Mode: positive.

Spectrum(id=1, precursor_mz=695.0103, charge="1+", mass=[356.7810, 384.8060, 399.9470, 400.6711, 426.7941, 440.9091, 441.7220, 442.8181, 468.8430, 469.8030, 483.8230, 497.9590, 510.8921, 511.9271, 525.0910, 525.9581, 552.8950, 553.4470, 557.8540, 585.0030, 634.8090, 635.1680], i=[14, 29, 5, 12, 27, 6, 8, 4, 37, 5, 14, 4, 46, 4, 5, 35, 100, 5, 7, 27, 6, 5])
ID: Likely inorganic or metal-containing ion. (p = 0.65). Eluted at 1867 s.

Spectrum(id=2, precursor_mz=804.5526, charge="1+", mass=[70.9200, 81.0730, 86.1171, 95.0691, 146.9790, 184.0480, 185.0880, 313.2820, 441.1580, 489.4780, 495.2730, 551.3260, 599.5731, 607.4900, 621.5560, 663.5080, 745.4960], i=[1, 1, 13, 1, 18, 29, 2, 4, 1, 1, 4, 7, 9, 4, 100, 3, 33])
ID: Likely formula C44H80NO8P ([M+Na]+, ion C44H80NNaO8P+). This scan alone may not settle the call. (p = 0.72). Eluted at 1868 s.

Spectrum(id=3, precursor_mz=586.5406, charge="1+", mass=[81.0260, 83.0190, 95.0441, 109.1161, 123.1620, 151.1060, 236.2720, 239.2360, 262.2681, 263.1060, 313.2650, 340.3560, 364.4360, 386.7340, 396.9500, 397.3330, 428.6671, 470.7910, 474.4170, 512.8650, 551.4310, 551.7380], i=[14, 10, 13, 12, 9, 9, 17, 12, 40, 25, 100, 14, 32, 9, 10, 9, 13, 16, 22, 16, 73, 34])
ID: Best ion formula, uncertain: C35H72NO5+. Eluted at 1869 s.

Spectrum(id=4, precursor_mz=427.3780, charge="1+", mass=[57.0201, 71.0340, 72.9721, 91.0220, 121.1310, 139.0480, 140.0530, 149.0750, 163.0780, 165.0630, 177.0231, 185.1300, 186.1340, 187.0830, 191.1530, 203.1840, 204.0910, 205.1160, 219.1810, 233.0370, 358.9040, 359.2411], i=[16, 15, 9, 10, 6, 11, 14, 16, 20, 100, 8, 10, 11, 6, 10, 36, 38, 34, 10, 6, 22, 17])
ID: Composition C26H51O4+; not identified further. This scan alone may not settle the call. Much of the strong signal is not assigned to this ion. Eluted at 1865 s.

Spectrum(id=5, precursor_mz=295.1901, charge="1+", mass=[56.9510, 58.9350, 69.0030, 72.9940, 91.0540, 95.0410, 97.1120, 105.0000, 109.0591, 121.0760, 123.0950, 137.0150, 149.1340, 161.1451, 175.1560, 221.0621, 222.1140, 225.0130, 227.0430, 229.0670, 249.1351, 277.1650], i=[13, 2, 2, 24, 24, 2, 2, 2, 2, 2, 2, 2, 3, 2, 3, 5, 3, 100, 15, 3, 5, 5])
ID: Likely siloxane background ion. This scan alone may not settle the call. (p = 0.93). Eluted at 1865 s.

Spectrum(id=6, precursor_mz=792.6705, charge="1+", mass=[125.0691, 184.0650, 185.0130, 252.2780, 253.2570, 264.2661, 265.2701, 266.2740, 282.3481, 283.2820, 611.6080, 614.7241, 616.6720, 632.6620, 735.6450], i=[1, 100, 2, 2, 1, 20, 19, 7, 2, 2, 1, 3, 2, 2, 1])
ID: Best ion formula, uncertain: C48H90NO7+. Much of the strong signal is not assigned to this ion. Eluted at 1865 s.

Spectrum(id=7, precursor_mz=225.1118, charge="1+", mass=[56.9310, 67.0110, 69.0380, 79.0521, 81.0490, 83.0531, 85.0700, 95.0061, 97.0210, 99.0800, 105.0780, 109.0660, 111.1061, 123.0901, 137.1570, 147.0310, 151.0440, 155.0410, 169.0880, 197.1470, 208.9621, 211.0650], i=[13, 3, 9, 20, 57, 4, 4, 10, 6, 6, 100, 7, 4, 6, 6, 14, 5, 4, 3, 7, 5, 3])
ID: Composition C12H17O4+; not identified further. This scan alone may not settle the call. Eluted at 1866 s.

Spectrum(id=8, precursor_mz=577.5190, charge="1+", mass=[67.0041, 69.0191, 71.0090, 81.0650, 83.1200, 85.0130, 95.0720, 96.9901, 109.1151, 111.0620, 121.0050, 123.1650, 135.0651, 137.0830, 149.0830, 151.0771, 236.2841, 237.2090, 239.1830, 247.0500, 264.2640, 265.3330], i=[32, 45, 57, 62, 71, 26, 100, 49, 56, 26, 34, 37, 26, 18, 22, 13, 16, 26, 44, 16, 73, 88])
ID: Best ion formula, uncertain: C37H69O4+. This scan alone may not settle the call. Eluted at 1869 s.

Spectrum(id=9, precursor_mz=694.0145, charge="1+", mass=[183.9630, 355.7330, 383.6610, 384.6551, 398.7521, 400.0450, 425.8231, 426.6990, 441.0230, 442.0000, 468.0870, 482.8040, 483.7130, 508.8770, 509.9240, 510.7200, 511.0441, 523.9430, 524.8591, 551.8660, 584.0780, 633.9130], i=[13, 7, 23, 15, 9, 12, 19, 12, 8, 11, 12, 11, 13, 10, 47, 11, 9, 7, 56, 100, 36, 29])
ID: Likely inorganic or metal-containing ion. (p = 0.65). Eluted at 1865 s.

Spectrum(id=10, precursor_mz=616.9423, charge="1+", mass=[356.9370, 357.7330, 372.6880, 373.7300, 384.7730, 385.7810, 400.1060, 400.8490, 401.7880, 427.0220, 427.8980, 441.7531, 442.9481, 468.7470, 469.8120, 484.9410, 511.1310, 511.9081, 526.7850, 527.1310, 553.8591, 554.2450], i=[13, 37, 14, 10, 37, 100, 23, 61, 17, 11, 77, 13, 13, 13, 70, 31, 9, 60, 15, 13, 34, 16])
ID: Likely inorganic or metal-containing ion. (p = 0.65). Eluted at 1865 s.

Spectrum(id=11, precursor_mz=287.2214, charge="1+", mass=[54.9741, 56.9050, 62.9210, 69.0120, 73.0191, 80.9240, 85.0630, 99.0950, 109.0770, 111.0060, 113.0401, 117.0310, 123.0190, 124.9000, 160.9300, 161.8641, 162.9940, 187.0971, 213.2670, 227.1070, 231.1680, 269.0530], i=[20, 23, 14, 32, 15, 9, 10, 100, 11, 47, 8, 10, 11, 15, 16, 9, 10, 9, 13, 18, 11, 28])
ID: Unassigned. Eluted at 1866 s.

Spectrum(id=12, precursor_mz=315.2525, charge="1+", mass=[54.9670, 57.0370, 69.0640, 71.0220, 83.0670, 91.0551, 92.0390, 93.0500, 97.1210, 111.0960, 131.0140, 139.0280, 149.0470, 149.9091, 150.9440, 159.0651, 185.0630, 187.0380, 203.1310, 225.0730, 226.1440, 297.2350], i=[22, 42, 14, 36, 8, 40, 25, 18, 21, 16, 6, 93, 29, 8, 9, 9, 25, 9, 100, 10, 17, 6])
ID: No confident match or formula. Eluted at 1866 s.

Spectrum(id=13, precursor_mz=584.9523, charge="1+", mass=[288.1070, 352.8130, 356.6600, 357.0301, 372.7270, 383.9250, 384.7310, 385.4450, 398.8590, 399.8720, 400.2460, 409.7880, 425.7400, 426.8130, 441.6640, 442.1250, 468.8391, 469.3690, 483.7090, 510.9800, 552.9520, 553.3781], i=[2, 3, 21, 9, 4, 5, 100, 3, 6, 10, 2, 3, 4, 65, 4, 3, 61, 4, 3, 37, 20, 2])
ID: Likely inorganic or metal-containing ion. (p = 0.65). Eluted at 1866 s.

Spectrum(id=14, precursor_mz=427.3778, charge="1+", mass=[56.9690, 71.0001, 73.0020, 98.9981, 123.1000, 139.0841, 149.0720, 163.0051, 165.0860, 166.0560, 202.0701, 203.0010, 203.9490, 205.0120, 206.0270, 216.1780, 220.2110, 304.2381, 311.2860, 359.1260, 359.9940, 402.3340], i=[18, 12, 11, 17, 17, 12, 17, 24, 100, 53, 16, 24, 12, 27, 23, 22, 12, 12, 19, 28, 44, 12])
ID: Composition C26H51O4+; not identified further. This scan alone may not settle the call. Much of the strong signal is not assigned to this ion. Eluted at 1866 s.

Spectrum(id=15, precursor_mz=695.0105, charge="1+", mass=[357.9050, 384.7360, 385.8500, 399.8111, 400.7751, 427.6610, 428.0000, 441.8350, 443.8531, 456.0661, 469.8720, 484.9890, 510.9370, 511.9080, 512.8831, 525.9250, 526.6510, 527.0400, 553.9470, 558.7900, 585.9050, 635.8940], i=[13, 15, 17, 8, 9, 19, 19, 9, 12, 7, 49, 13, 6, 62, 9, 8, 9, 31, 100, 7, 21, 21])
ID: Likely inorganic or metal-containing ion. (p = 0.65). Eluted at 1869 s.

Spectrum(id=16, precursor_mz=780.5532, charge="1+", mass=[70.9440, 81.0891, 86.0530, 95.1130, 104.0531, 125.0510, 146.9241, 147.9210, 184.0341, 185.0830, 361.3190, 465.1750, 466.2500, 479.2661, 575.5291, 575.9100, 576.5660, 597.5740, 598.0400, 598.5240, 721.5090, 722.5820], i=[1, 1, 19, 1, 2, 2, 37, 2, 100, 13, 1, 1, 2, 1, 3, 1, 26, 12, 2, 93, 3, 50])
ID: Likely the lipid PC 34:2 (C42H80NO8P, [M+Na]+). Another ion of the same compound would help confirm this. (p = 0.78). Eluted at 1867 s.
Fragment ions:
- 576.5660 = C36H75NNaO2+
- 185.0830 = C12H11NO+•

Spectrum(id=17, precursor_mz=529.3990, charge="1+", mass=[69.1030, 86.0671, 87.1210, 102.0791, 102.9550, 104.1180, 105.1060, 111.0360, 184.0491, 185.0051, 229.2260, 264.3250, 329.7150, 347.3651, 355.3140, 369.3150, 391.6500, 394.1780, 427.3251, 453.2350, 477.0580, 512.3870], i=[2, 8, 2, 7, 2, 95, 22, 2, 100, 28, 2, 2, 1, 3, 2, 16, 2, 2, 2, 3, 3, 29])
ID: Best ion formula, uncertain: C32H53N2O4+. This scan alone may not settle the call. Much of the strong signal is not assigned to this ion. Eluted at 1867 s.

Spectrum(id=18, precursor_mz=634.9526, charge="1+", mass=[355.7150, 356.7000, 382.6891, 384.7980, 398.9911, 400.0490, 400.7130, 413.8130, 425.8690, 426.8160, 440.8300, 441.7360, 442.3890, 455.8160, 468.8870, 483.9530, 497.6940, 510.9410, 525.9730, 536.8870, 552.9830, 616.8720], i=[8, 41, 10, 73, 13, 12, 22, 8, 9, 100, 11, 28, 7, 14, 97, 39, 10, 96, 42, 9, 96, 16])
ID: Likely inorganic or metal-containing ion. (p = 0.65). Eluted at 1866 s.

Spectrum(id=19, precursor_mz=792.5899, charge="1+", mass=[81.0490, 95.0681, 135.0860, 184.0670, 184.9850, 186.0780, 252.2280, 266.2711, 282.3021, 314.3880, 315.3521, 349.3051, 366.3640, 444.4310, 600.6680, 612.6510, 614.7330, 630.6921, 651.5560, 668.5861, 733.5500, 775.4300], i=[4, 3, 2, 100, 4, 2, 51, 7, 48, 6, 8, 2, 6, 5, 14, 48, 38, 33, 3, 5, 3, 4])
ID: Best ion formula, uncertain: C46H83NO7P+. Much of the strong signal is not assigned to this ion. Eluted at 1868 s.

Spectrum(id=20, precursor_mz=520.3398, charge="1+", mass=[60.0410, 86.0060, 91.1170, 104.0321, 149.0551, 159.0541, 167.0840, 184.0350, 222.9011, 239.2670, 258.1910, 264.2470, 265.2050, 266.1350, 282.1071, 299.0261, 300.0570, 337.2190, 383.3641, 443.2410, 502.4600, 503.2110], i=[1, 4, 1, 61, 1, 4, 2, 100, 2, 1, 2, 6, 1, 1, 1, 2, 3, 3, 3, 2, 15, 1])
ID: Composition C26H51NO7P+; not identified further. This scan alone may not settle the call. Eluted at 1865 s.

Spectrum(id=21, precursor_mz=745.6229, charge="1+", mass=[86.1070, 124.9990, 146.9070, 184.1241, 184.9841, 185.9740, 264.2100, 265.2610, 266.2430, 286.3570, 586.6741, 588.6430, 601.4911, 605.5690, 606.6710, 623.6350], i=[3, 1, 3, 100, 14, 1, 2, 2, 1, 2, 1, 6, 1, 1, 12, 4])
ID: Tentatively the lipid SM 37:0;O3 (C42H87N2O7P, [M+H-H2O]+). (p = 0.51). Eluted at 1869 s.
Fragment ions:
- 588.6430 = C41H82N+

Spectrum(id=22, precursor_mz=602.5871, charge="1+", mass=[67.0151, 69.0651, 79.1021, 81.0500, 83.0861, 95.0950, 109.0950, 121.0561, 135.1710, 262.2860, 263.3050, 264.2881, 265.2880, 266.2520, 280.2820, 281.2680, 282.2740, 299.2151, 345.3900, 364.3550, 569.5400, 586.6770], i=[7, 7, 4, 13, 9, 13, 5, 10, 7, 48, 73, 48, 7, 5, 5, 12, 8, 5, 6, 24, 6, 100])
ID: Composition C40H76NO2+; not identified further. This scan alone may not settle the call. Much of the strong signal is not assigned to this ion. Eluted at 1869 s.

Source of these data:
Sample origin: Homo sapiens
Mass spectrometer: Orbitrap Eclipse
Study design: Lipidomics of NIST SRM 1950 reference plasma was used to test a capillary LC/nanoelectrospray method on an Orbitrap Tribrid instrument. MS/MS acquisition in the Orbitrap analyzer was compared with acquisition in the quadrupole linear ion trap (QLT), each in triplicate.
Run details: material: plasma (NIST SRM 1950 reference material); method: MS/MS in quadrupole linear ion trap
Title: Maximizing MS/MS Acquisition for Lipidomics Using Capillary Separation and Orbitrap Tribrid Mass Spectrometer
